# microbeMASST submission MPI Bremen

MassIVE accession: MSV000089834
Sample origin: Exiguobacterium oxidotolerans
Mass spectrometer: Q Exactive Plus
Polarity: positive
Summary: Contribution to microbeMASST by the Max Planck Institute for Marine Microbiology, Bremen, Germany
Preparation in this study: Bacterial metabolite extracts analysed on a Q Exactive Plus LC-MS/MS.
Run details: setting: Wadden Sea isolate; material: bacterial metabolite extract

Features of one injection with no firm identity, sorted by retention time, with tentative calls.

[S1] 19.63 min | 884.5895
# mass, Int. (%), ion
89.0598, 100.0, C4H9O2+
133.0854, 53.0, C6H13O3+
277.2151, 37.7, C18H29O2+
233.1889, 35.8, C16H25O+
87.0441, 33.6, C4H7O2+
121.0643, 15.4, C8H9O+
147.0800, 12.7, C10H11O+
165.0904, 10.1, C10H13O2+
177.1115, 9.9, C8H17O4+
131.0697, 7.2, C6H11O3+
Best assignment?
[M+NH4]+ of C44H82O16; best candidate, uncertain: CC(C)(C)CC(C)(C)c1ccc(OCCOCCOCCOCCOCCOCCOCCOCCOCCOCCOCCOCCOCCOCCOCCO)cc1. Confidence 0.56.
Structure candidates for C44H82O16 [M+NH4]+, most likely first: CC(C)(C)CC(C)(C)c1ccc(OCCOCCOCCOCCOCCOCCOCCOCCOCCOCCOCCOCCOCCOCCOCCO)cc1: 0.56; other: 0.44

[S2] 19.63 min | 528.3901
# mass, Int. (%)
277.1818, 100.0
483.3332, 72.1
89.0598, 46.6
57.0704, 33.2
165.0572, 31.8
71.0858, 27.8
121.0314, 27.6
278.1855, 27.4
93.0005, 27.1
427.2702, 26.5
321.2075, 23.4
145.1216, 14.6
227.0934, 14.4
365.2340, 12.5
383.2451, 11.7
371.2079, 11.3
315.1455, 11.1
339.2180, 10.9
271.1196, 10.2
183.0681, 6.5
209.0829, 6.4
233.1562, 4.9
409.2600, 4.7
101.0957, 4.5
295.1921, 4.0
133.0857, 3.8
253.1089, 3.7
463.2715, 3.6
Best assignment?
Neutral losses: C2H7N to 483.3332. Small ions: 89.0598 C4H9O2+, 71.0858 C5H11+. Possible markers: 89.0598 (polyethylene glycol unit). No formula scored well. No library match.

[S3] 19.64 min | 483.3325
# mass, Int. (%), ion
277.1818, 100.0, C14H29O3S+
165.0573, 68.1, C6H13O3S+
89.0598, 52.7, 
121.0314, 44.3, C4H9O2S+
71.0858, 43.8, C5H11+
57.0704, 43.0, C4H9+
93.0005, 34.5, C2H5O2S+
183.0677, 25.0, C6H15O4S+
227.0935, 24.9, C8H19O5S+
271.1200, 15.0, C10H23O6S+
427.2711, 14.9, C20H43O7S+ (C4H8 lost)
483.3324, 14.7, C24H51O7S+ (precursor)
321.2080, 14.4, C16H33O4S+
315.1453, 14.1, 
145.1214, 10.9, C8H17O2+
209.0835, 10.3, C8H17O4S+
383.2436, 10.0, 
339.2188, 9.8, C16H35O5S+
101.0961, 9.2, C6H13O+
77.0060, 8.4, C2H5OS+
371.2065, 8.3, 
55.0547, 7.1, C4H7+
233.1564, 6.0, C12H25O2S+
365.2327, 5.9, 
133.0853, 5.6, 
295.1913, 4.9, 
83.0856, 4.3, C6H11+
139.0417, 4.2, C4H11O3S+
What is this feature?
Tentative composition C24H51O7S+. This ion alone may not settle the call. Confidence 0.81.

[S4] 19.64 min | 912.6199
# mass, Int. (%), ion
89.0598, 100.0, C4H9O2+
133.0852, 69.0, C6H13O3+
233.1891, 62.2, C16H25O+
277.2143, 46.8, 
87.0441, 36.1, C4H7O2+
121.0644, 12.9, C8H9O+
147.0794, 11.0, C10H11O+
67.9024, 9.8, 
177.1110, 7.3, C8H17O4+
624.5352, 7.0, 
131.0700, 5.8, C6H11O3+
465.9150, 5.8, 
377.6633, 5.4, 
203.0948, 5.4, 
168.8692, 5.1, 
239.2985, 5.0, 
Which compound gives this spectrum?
C46H90NO16+; most likely C46H86O16 as [M+NH4]+. No structure assigned. Confidence 0.83.
Structure candidates for C46H86O16 [M+NH4]+, most likely first: CCCCCCCCCCc1ccc(OCCOCCOCCOCCOCCOCCOCCOCCOCCOCCOCCOCCOCCOCCOCCO)cc1 (in silico): 0.07; CCOCCOCCOCCOCCOCCOCCOCCOCCOCCOCCOCCOCCOCCOCCOCCOc1ccc(C(C)(C)CC(C)(C)C)cc1 (in silico): 0.06; CCCCCCCCc1ccc(OCCOCCOCCOCCOCCOCCOCCOCCOCCOCCOCCOCCOCCOCCOCCOCC)cc1 (in silico): 0.04; other: 0.83

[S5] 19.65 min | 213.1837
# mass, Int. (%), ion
177.1629, 100.0, C13H21+ (2 H2O lost)
83.0858, 62.2, C6H11+
195.1732, 54.2, C13H23O+ (H2O lost)
97.1011, 53.4, C7H13+
95.0855, 47.5, C7H11+
81.0701, 46.1, C6H9+
121.1009, 45.3, 
69.0702, 43.9, C5H9+
57.0704, 41.1, C4H9+
135.1164, 35.4, C10H15+ (C3H10O2 lost)
71.0858, 32.0, C5H11+
107.0855, 28.8, C8H11+
111.1166, 25.2, C8H15+
125.0956, 23.5, C8H13O+ (C5H12O lost)
109.1008, 23.1, C8H13+
88.0758, 14.3, 
55.0547, 13.2, C4H7+
97.0648, 12.8, C6H9O+
85.0648, 12.2, C5H9O+
139.1113, 12.1, C9H15O+ (C4H10O lost)
123.1162, 12.0, C9H15+ (C4H10O2 lost)
111.0802, 10.8, C7H11O+
93.0699, 10.6, C7H9+
213.1826, 10.4, C13H25O2+ (precursor)
113.9634, 9.0, 
85.1015, 8.2, C6H13+
130.9324, 7.4, 
157.1217, 7.2, C9H17O2+ (C4H8 lost)
What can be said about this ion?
[M+H]+ of C13H24O2; a weak lead is delta-Tridecalactone, CCCCCCCCC1CCCC(=O)O1 or something close to it. Likely class: Lactones. Confidence 0.56.

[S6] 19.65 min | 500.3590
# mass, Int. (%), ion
262.2517, 100.0, C18H32N+
277.1818, 93.1, 
483.3347, 56.1, C24H51O7S+ (NH3 lost)
89.0597, 32.1, 
57.0703, 30.4, C4H9+
71.0857, 29.1, C5H11+
93.0003, 12.6, C2H5O2S+
145.1216, 11.7, C8H17O2+
227.0946, 10.7, C8H19O5S+
321.2077, 10.7, 
165.0576, 10.4, C6H13O3S+
339.2183, 10.1, C16H35O5S+
371.2090, 9.7, C16H35O7S+
74.0967, 9.0, 
427.2715, 9.0, C20H43O7S+ (C4H11N lost)
383.2460, 8.3, C18H39O6S+
133.0844, 8.3, 
183.0676, 8.3, 
121.0311, 7.5, C4H9O2S+
315.1455, 7.3, C12H27O7S+
396.0641, 6.9, 
170.9875, 5.9, 
178.8570, 5.9, 
157.9374, 5.9, 
86.9001, 5.6, 
Best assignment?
Ion formula C24H54NO7S+; adduct and structure open. This scan alone may not settle the call. Confidence 0.92.

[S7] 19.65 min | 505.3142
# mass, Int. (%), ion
505.3148, 100.0, C24H50NaO7S+ (precursor)
299.1813, 67.1, C14H28NaO5+
349.1638, 58.7, C14H30NaO6S+
348.1560, 24.1, 
183.0981, 6.0, C8H16NaO3+
111.0414, 4.0, C4H8NaO2+
167.1040, 3.3, C8H16NaO2+
255.1565, 3.1, C12H24NaO4+
Annotation?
Tentative composition C24H50NaO7S+. Confidence 0.57.

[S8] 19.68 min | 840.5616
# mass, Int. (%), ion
89.0598, 100.0, C4H9O2+
133.0853, 58.3, C6H13O3+
233.1887, 37.3, C16H25O+
277.2156, 34.5, C18H29O2+
87.0442, 27.3, C4H7O2+
121.0648, 10.4, C8H9O+
177.1115, 9.8, C8H17O4+
147.0798, 9.1, C10H11O+
131.0699, 8.4, C6H11O3+
165.0907, 5.1, C10H13O2+
Which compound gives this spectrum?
C42H82NO15+; most likely C42H78O15 as [M+NH4]+. No structure assigned. Confidence 0.72.
Structure candidates for C42H78O15 [M+NH4]+, most likely first: Triton X-100.14, CC(C)(C)CC(C)(C)c1ccc(OCCOCCOCCOCCOCCOCCOCCOCCOCCOCCOCCOCCOCCOCCO)cc1: 0.30; CCCCCCCCc1ccc(OCCOCCOCCOCCOCCOCCOCCOCCOCCOCCOCCOCCOCCOCCO)cc1: 0.15; other: 0.55

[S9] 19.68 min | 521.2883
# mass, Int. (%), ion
521.2897, 100.0, C24H50KO7S+ (precursor)
315.1548, 47.8, 
365.1368, 41.4, 
364.1291, 28.4, 
81.0701, 25.1, C6H9+
69.0702, 24.9, C5H9+
95.0855, 24.3, C7H11+
83.0856, 17.2, C6H11+
97.1013, 10.1, C7H13+
109.1006, 8.4, C8H13+
67.0547, 8.3, C5H7+
271.1299, 7.7, C12H24KO4+
123.1161, 7.6, C9H15+
57.0705, 7.5, C4H9+
121.1010, 6.0, C9H13+
225.7614, 5.2, 
301.0570, 5.0, 
71.0866, 4.9, 
183.0779, 4.5, C8H16KO2+
67.8911, 4.4, 
280.2316, 4.3, 
67.9179, 4.2, 
113.8408, 3.9, 
Annotation?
Tentative composition C24H50KO7S+. This ion alone may not settle the call. Confidence 0.51.

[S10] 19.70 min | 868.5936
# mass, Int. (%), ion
89.0598, 100.0, C4H9O2+
133.0852, 54.9, C6H13O3+
233.1894, 39.4, C16H25O+
277.2153, 36.1, C18H29O2+
87.0441, 33.6, C4H7O2+
165.0905, 9.4, C10H13O2+
121.0648, 8.1, C8H9O+
489.7762, 7.7, 
339.8396, 6.2, 
576.7579, 6.2, 
147.0799, 6.2, C10H11O+
74.9763, 5.5, 
What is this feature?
Tentative composition C44H86NO15+. Confidence 0.73.

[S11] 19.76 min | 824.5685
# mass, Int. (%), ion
89.0598, 100.0, C4H9O2+
133.0852, 48.3, C6H13O3+
233.1892, 28.5, C16H25O+
277.2146, 28.2, C18H29O2+
87.0441, 24.5, C4H7O2+
147.0802, 10.7, C10H11O+
165.0903, 9.1, C10H13O2+
121.0644, 7.7, C8H9O+
177.1118, 4.1, C8H17O4+
131.0694, 3.8, 
149.0956, 3.1, 
Identity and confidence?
C42H82NO14+; most likely C42H78O14 as [M+NH4]+. No structure assigned. Confidence 0.89.

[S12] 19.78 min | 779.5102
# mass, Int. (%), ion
89.0598, 100.0, C4H9O2+
57.0704, 48.7, C4H9+
133.0854, 45.0, C6H13O3+
233.1888, 27.5, C16H25O+
87.0442, 25.9, C4H7O2+
277.2142, 25.0, 
121.0644, 15.2, C8H9O+
147.0803, 9.3, C10H11O+
165.0896, 8.1, 
131.0701, 4.6, C6H11O3+
67.8961, 3.6, 
67.8996, 3.5, 
177.1122, 3.2, 
149.0963, 3.1, 
Best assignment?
[M+H]+ of C40H74O14; best candidate, uncertain: Triton X-100.13, CC(C)(C)CC(C)(C)c1ccc(OCCOCCOCCOCCOCCOCCOCCOCCOCCOCCOCCOCCOCCO)cc1. Likely class: Benzene and substituted derivatives. Confidence 0.54.
Structure candidates for C40H74O14 [M+H]+, most likely first: Triton X-100.13, CC(C)(C)CC(C)(C)c1ccc(OCCOCCOCCOCCOCCOCCOCCOCCOCCOCCOCCOCCOCCO)cc1: 0.54; CCCCCCCCc1ccc(OCCOCCOCCOCCOCCOCCOCCOCCOCCOCCOCCOCCOCCO)cc1: 0.05; other: 0.41

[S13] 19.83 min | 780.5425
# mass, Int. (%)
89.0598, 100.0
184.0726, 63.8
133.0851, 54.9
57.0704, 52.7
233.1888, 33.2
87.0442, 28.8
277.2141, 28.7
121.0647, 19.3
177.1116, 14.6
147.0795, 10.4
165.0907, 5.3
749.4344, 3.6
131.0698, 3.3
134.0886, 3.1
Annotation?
Small ions: 121.0647 C8H9O+, 89.0598 C4H9O2+, 87.0442 C4H7O2+. Possible markers: 89.0598 (polyethylene glycol unit). No formula scored well. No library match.

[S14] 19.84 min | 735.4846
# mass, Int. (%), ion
89.0598, 100.0, C4H9O2+
57.0704, 49.6, C4H9+
133.0853, 40.1, C6H13O3+
233.1891, 26.8, C16H25O+
87.0442, 25.0, C4H7O2+
277.2142, 18.6, 
121.0644, 16.7, C8H9O+
147.0799, 9.8, C10H11O+
165.0901, 8.3, C10H13O2+
131.0694, 4.0, 
149.0953, 3.0, 
What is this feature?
[M+H]+ of C38H70O13; best candidate, uncertain: CC(C)(C)CC(C)(C)c1ccc(OCCOCCOCCOCCOCCOCCOCCOCCOCCOCCOCCOCCO)cc1. Likely class: Benzene and substituted derivatives. Confidence 0.53.
Structure candidates for C38H70O13 [M+H]+, most likely first: CC(C)(C)CC(C)(C)c1ccc(OCCOCCOCCOCCOCCOCCOCCOCCOCCOCCOCCOCCO)cc1: 0.53; CCCCCCCCc1ccc(OCCOCCOCCOCCOCCOCCOCCOCCOCCOCCOCCOCCO)cc1: 0.06; other: 0.41

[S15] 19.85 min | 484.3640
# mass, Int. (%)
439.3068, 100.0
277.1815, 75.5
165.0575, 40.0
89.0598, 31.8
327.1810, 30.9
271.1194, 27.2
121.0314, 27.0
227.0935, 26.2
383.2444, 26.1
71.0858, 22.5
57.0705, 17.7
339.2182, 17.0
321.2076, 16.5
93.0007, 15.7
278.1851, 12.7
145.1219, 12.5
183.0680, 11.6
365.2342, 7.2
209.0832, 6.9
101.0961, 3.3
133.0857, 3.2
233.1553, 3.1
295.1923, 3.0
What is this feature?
Neutral losses: C2H7N to 439.3068. Small ions: 145.1219 C8H17O2+, 89.0598 C4H9O2+, 71.0858 C5H11+. Possible markers: 89.0598 (polyethylene glycol unit). No formula scored well. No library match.

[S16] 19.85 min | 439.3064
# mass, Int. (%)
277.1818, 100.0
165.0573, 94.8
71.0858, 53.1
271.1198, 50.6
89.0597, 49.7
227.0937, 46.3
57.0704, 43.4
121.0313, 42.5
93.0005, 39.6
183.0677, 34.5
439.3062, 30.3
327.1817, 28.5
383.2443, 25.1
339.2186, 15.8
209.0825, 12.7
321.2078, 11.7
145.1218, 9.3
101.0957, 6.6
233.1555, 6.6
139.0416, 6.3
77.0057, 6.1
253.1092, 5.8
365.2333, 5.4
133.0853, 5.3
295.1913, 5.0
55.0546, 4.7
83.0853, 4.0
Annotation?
Neutral losses: C4H8 to 383.2443. Small ions: 145.1218 C8H17O2+, 133.0853 C6H13O3+, 101.0957 C6H13O+, 89.0597 C4H9O2+, 71.0858 C5H11+. Possible markers: 89.0597 (polyethylene glycol unit). Tentative formulas, best first: C22H47O6S+, score 0.14. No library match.

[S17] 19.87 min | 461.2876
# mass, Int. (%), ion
461.2885, 100.0, C22H46NaO6S+ (precursor)
305.1378, 64.7, C12H26NaO5S+
255.1554, 46.7, C12H24NaO4+
304.1298, 25.2, 
139.0721, 2.6, C6H12NaO2+
200.1024, 2.2, 
Identity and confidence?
Tentative composition C22H46NaO6S+. Confidence 0.58.

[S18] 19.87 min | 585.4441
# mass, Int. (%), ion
115.0863, 100.0, C5H11N2O+
351.2990, 24.1, C21H39N2O2+
70.0654, 20.2, C4H8N+
352.2821, 13.6, 
369.3097, 11.6, C21H41N2O3+
333.2889, 11.5, C21H37N2O+
116.0702, 10.1, C5H10NO2+
567.4320, 5.0, 
159.0760, 4.4, C6H11N2O3+
237.2207, 3.5, 
585.4423, 3.5, C32H61N2O7+ (precursor)
Annotation?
C32H61N2O7+; most likely C32H60N2O7 as [M+H]+. No structure assigned. Likely class: Carboxylic acids and derivatives. Confidence 0.76.

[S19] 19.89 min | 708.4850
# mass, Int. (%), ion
89.0598, 100.0, C4H9O2+ (piece *CCOCCO)
133.0854, 65.6, C6H13O3+ (piece *CCOCCOCCO)
57.0704, 41.5, C4H9+ (piece *C(C)(C)C)
277.2144, 36.9, 
233.1887, 35.4, C16H25O+ (piece *CCOc1ccc(C(C)(C)CC(C)(C)C)cc1)
87.0442, 22.3, C4H7O2+
121.0646, 13.9, C8H9O+
165.0902, 13.5, C10H13O2+
177.1118, 11.9, C8H17O4+ (piece *CCOCCOCCOCCO)
147.0798, 8.9, C10H11O+
149.0959, 4.0, C10H13O+
131.0698, 3.4, 
Best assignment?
[M+NH4]+ of C36H66O12, probably Octoxynol-11, CC(C)(C)CC(C)(C)c1ccc(OCCOCCOCCOCCOCCOCCOCCOCCOCCOCCOCCO)cc1. Likely class: Benzene and substituted derivatives. Confidence 0.76.
Structure candidates for C36H66O12 [M+NH4]+, most likely first: Octoxynol-11, CC(C)(C)CC(C)(C)c1ccc(OCCOCCOCCOCCOCCOCCOCCOCCOCCOCCOCCO)cc1: 0.76; CCCCCCCCc1ccc(OCCOCCOCCOCCOCCOCCOCCOCCOCCOCCOCCO)cc1: 0.03; other: 0.21
